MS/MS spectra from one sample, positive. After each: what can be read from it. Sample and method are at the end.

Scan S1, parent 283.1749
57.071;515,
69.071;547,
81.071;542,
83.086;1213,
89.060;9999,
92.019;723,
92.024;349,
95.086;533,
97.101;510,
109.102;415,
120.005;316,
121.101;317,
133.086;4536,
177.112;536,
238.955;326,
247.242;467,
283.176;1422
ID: [M+H]+ of C12H26O7; probably Hexaethylene glycol, OCCOCCOCCOCCOCCOCCO or a near isomer. Class: Organooxygen compounds. (p = 0.81). Observed at 395 s.
Annotated peaks: 283.176 C12H27O7+ (precursor); 177.112 C8H17O4+; 133.086 C6H13O3+; 109.102 C8H13+; 97.101 C7H13+; 95.086 C7H11+; 89.060 C4H9O2+; 83.086 C6H11+; 81.071 C6H9+; 69.071 C5H9+; 57.071 C4H9+
Chance of each structure for C12H26O7 [M+H]+: Hexaethylene glycol, OCCOCCOCCOCCOCCOCCO: 42%; not listed: 58%

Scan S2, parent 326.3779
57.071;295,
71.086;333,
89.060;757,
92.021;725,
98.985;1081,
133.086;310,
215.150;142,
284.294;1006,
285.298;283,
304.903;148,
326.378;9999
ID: Tentative composition C22H48N+. The call may need more than this one scan. Observed at 397 s.

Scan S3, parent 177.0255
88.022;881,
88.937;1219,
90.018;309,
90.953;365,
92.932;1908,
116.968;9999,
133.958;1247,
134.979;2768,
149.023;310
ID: Likely inorganic or metal-containing ion. (p = 0.80). Observed at 398 s.

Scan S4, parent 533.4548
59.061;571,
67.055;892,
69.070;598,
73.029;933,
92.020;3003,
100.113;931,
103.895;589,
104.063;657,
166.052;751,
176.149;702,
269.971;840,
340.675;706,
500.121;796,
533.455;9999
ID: The ion is C32H62NaO4+. Another ion of the same compound would help confirm this. Observed at 402 s.

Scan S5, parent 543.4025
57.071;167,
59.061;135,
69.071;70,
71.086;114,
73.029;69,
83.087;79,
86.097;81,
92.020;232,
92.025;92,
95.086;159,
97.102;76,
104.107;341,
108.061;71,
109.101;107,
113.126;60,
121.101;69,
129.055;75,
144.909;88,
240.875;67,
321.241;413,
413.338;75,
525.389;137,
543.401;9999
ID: Small ions: 129.055 C6H9O3+, 121.101 C9H13+, 109.101 C8H13+, 104.107 C5H14NO+, 97.102 C7H13+, 95.086 C7H11+, 92.025 C4H2N3+, 86.097 C5H12N+, 73.029 C3H5O2+, 71.086 C5H11+, 69.071 C5H9+. Often a marker: 104.107 (choline), 86.097 (leucine or isoleucine immonium); isomers are possible. Observed at 407 s.

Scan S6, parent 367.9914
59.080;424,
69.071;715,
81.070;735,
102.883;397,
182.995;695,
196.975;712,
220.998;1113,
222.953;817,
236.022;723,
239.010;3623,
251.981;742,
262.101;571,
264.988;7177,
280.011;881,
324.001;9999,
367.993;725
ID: Reads as iron adduct ion (FeC9H14NO11+). (p = 0.81). Observed at 410 s.

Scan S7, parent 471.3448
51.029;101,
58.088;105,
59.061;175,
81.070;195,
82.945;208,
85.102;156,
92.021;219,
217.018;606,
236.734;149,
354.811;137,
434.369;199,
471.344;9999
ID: The ion is C28H48NaO4+. Another ion of the same compound would help confirm this. Observed at 411 s.

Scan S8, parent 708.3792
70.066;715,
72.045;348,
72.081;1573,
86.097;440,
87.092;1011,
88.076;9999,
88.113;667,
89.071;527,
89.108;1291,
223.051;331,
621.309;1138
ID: Small ions: 89.108 C4H13N2+, 89.071 C3H9N2O+, 88.113 C5H14N+, 88.076 C4H10NO+, 87.092 C4H11N2+, 72.081 C4H10N+, 70.066 C4H8N+. Observed at 419 s.

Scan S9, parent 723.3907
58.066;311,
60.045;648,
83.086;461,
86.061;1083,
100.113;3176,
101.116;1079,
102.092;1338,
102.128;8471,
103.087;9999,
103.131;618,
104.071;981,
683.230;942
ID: Small ions: 104.071 C4H10NO2+, 103.087 C4H11N2O+, 102.128 C6H16N+, 102.092 C5H12NO+, 100.113 C6H14N+, 86.061 C4H8NO+. Formula candidates: C33H59N2O15+ (score 0.22, explains 69%). Observed at 420 s.

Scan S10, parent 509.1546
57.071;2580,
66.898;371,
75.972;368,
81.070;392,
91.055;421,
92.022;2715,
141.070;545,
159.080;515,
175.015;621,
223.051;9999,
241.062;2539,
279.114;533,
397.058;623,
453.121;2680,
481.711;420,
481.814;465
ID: Small ions: 141.070 C11H9+, 57.071 C4H9+. Formula candidates: C26H25N2O9+ (score 0.33, explains 71%). Observed at 420 s.

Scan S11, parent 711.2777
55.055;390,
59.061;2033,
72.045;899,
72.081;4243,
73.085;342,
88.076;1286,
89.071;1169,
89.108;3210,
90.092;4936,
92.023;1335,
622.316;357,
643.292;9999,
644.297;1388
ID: Small ions: 90.092 C4H12NO+, 89.108 C4H13N2+, 89.071 C3H9N2O+, 88.076 C4H10NO+, 72.081 C4H10N+, 72.045 C3H6NO+, 59.061 C2H7N2+. Observed at 421 s.

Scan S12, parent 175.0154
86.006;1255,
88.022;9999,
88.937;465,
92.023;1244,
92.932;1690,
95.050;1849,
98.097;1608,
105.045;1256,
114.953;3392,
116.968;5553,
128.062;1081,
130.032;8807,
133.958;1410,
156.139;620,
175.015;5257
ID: Neutral losses: HPO3 to 95.050. Small ions: 95.050 C6H7O+. Observed at 421 s.

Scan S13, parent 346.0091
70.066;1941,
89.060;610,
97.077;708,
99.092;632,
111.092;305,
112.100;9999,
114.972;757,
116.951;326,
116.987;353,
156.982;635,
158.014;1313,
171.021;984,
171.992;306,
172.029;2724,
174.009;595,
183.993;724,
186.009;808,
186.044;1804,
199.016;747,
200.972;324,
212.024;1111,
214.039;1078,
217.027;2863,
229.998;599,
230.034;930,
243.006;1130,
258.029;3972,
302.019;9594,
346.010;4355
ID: Neutral losses: CO2 to 302.019. Small ions: 99.092 C5H11N2+, 97.077 C5H9N2+, 89.060 C4H9O2+, 70.066 C4H8N+. Often a marker: 70.066 (proline immonium); isomers are possible. Observed at 422 s.

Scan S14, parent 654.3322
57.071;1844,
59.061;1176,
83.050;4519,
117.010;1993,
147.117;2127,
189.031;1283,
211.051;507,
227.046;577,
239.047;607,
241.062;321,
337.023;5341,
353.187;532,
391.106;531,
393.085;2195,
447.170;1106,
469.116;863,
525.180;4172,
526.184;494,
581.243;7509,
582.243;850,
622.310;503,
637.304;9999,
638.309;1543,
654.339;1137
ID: Tentative composition C33H54NO8P2+. (p = 0.79). Observed at 422 s.
Annotated peaks: 654.339 C33H54NO8P2+ (precursor); 581.243 C29H43O8P2+ loss of C4H11N; 525.180 C25H35O8P2+; 447.170 C20H33O7P2+; 239.047 C11H12O4P+; 147.117 C11H15+; 83.050 C5H7O+; 57.071 C4H9+
Chance of each structure for C33H50O8P2 [M+NH4]+: CC(C)(C)c1ccc(OP2(=O)OCC3(CO2)COP(=O)(Oc2ccc(C(C)(C)C)cc2C(C)(C)C)OC3)c(C(C)(C)C)c1: 49%; not listed: 51%

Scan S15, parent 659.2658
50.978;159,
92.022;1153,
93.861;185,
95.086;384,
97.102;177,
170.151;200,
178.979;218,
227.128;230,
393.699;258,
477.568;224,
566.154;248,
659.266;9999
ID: Tentative composition C33H50KO7P2+. Another ion of the same compound would help confirm this. Observed at 426 s.

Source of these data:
Mass spectrometer: Q-Exactive MS
Study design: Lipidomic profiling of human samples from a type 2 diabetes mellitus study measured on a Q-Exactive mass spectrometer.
Run details: run type: pooled QC
Title: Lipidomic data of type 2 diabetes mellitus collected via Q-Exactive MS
